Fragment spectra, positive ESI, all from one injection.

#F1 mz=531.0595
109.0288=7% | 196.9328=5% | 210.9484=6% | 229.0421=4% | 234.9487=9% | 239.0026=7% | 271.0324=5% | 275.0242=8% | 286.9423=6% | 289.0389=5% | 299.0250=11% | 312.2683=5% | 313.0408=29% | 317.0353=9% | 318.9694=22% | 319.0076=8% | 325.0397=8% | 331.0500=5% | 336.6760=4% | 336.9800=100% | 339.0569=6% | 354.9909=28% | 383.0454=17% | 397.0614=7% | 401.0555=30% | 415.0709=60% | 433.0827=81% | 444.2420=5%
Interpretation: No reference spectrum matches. No confident formula. Losses from the precursor: H3PO4 to 433.0827. By mass alone: 109.0288 C6H5O2+. RT = 111 s

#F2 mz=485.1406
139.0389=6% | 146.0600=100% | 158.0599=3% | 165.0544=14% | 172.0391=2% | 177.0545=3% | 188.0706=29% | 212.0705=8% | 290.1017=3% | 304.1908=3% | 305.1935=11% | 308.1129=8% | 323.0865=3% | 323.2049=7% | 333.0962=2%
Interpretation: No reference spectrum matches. Ranked ion formulas (unconfirmed): C21H29N2O7S2+, score 0.09. RT = 116 s

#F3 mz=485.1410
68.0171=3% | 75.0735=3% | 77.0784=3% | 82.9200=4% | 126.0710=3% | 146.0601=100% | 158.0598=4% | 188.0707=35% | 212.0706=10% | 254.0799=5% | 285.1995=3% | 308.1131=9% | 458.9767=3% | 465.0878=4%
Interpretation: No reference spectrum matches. Ranked ion formulas (unconfirmed): C20H25N2O12+, score 0.40. RT = 137 s

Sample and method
Species: Neptunia lutea
Instrument: Orbitrap Fusion
Setting: botanical garden, adult live plants
Project: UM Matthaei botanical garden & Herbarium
Keywords: Plant peptides
